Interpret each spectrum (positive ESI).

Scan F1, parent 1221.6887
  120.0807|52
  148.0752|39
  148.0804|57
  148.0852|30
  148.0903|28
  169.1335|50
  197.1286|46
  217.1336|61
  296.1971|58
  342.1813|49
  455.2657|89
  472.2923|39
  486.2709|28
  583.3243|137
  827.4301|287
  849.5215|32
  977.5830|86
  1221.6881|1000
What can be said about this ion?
Main product ions: 296.1971 C15H26N3O3+, 217.1336 C13H17N2O+. Ion formula probably C60H93N12O15+. (p = 0.51). tR 538 s.

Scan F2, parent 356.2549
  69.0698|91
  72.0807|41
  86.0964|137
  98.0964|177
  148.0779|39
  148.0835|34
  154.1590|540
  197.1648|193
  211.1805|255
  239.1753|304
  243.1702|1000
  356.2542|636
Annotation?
Peaks explained: 243.1702 C12H23N2O3+, 239.1753 C13H23N2O2+, 211.1805 C12H23N2O+, 197.1648 C11H21N2O+, 154.1590 C10H20N+, 98.0964 C6H12N+. C18H34N3O4+; most likely C18H33N3O4 as [M+H]+. No structure assigned. (p = 0.80). tR 546 s.

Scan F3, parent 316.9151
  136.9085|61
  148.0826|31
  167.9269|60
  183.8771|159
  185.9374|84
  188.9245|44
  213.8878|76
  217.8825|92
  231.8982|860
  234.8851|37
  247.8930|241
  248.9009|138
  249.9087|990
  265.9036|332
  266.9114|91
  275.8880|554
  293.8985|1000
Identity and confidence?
Reads as inorganic or metal-containing ion. (p = 0.80). tR 538 s.

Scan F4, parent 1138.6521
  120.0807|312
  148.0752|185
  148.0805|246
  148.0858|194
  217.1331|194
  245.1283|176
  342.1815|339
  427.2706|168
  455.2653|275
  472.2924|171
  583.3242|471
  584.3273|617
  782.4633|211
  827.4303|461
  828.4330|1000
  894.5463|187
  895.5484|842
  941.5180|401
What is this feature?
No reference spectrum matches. No confident formula. Low-mass fragments fit 120.0807 C8H10N+. tR 544 s.

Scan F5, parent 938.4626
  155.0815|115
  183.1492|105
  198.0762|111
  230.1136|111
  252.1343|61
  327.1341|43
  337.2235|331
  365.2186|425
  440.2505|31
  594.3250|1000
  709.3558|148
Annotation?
Peaks explained: 594.3250 C27H44N7O8+, 337.2235 C17H29N4O3+. C45H64N9O13+; most likely C45H63N9O13 as [M+H]+. No structure assigned. (p = 0.81). tR 546 s.

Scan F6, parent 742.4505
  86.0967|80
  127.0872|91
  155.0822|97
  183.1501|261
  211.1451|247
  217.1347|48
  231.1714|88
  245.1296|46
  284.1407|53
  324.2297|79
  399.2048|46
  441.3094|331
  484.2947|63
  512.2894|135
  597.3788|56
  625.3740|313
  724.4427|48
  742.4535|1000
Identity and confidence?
Fragment formulas: 155.0822 C7H11N2O2+, 127.0872 C6H11N2O+, 86.0967 C5H12N+. [M+H]+ of C38H59N7O8; a weak lead is CCC(C)C(NC(=O)C1CCCN1C(=O)C(Cc1ccccc1)NC(=O)C1CCCN1C(=O)CN)C(=O)NC(CC(C)C)C(=O)NC(C(=O)O)C(C)C or something close to it. (p = 0.52). tR 540 s.
Structure candidates for C38H59N7O8 [M+H]+, most likely first: CCC(C)C(NC(=O)C1CCCN1C(=O)C(Cc1ccccc1)NC(=O)C1CCCN1C(=O)CN)C(=O)NC(CC(C)C)C(=O)NC(C(=O)O)C(C)C (20%) | CCC(C)C(NC(=O)C(NC(=O)C1CCCN1C(=O)C(Cc1ccccc1)NC(=O)C1CCCN1C(=O)CN)C(C)CC)C(=O)NC(C(=O)O)C(C)C (19%) | something else (61%)

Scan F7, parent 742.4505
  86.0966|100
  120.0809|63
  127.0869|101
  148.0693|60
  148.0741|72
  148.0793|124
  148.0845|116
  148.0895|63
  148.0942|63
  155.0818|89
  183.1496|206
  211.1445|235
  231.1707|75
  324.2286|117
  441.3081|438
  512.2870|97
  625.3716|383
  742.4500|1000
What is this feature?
Fragments: 324.2286 C17H30N3O3+, 211.1445 C11H19N2O2+, 183.1496 C10H19N2O+, 127.0869 C6H11N2O+. [M+H]+ of C38H59N7O8; a weak lead is CCC(C)C(NC(=O)C1CCCN1C(=O)C(Cc1ccccc1)NC(=O)C1CCCN1C(=O)CN)C(=O)NC(CC(C)C)C(=O)NC(C(=O)O)C(C)C or something close to it. (p = 0.51). tR 547 s.
Structure candidates for C38H59N7O8 [M+H]+, most likely first: CCC(C)C(NC(=O)C1CCCN1C(=O)C(Cc1ccccc1)NC(=O)C1CCCN1C(=O)CN)C(=O)NC(CC(C)C)C(=O)NC(C(=O)O)C(C)C (19%) | CCC(C)C(NC(=O)C(NC(=O)C1CCCN1C(=O)C(Cc1ccccc1)NC(=O)C1CCCN1C(=O)CN)C(C)CC)C(=O)NC(C(=O)O)C(C)C (19%) | something else (62%)

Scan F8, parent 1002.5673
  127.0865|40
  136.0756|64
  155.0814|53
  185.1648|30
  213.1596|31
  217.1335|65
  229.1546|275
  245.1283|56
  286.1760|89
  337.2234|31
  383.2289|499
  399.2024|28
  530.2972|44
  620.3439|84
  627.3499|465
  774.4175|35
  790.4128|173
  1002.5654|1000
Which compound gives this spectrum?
Main product ions: 790.4128 C41H56N7O9+, 229.1546 C11H21N2O3+. C52H76N9O11+; most likely C52H75N9O11 as [M+H]+. No structure assigned. (p = 0.85). tR 543 s.

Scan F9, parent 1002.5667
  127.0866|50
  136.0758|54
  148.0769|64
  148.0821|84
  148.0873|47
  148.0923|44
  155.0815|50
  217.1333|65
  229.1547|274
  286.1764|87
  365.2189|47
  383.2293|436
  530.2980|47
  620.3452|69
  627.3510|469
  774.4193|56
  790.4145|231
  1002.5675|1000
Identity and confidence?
Fragment formulas: 229.1547 C11H21N2O3+, 217.1333 C13H17N2O+. C52H76N9O11+; most likely C52H75N9O11 as [M+H]+. No structure assigned. (p = 0.76). tR 546 s.

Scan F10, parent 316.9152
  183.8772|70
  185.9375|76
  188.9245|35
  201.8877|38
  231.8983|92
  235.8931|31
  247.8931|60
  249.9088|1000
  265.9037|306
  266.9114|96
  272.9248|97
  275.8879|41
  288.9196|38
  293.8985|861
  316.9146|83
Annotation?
Reads as inorganic or metal-containing ion. (p = 0.80). tR 544 s.

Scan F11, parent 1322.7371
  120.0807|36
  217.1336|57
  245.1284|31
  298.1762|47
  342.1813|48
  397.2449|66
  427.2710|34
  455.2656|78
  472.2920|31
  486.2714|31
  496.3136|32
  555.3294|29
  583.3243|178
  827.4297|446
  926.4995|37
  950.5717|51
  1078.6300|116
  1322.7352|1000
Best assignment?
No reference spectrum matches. No confident formula. Low-mass fragments fit 120.0807 C8H10N+. tR 535 s.

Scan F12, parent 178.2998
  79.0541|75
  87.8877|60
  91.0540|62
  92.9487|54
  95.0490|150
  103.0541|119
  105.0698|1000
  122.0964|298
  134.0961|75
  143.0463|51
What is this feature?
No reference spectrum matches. No confident formula. tR 541 s.

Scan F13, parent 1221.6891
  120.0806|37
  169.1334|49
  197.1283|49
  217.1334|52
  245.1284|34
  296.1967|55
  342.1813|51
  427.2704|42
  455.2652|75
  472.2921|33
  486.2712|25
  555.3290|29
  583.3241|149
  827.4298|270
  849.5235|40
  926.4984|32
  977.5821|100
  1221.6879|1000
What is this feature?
Fragments: 342.1813 C19H24N3O3+, 296.1967 C15H26N3O3+, 217.1334 C13H17N2O+, 197.1283 C10H17N2O2+. Ion formula probably C60H93N12O15+. (p = 0.51). tR 533 s.

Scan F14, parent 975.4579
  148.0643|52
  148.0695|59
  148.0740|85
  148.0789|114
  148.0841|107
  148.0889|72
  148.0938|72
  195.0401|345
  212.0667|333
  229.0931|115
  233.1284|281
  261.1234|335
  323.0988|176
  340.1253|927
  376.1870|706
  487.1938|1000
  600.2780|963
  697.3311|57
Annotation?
Fragment formulas: 600.2780 C28H38N7O8+, 261.1234 C14H17N2O3+, 195.0401 C8H7N2O4+. Ion formula probably C47H63N10O13+. (p = 0.60). tR 540 s.

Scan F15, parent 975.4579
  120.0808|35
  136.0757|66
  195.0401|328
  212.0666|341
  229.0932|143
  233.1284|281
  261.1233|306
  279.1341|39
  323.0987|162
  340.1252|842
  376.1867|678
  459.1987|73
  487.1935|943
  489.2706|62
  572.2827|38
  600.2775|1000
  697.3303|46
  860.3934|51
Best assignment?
Fragments: 261.1233 C14H17N2O3+, 233.1284 C13H17N2O2+, 212.0666 C8H10N3O4+, 195.0401 C8H7N2O4+. Ion formula probably C47H63N10O13+. (p = 0.60). tR 534 s.

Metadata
Organism: Escherichia coli
Mass spectrometer: Orbitrap Fusion Lumos
Preparation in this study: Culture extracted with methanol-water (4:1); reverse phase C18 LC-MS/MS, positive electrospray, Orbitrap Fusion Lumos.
Run details: genotype: expressing Bifidobacterium bile salt hydrolase; strain: BL21(DE3); treatment: untreated; bile acid set: unconjugated (CD); method: C18 reverse phase, positive ESI, Orbitrap Fusion Lumos; material: bacterial culture; extract: methanol-water (4:1)
Study: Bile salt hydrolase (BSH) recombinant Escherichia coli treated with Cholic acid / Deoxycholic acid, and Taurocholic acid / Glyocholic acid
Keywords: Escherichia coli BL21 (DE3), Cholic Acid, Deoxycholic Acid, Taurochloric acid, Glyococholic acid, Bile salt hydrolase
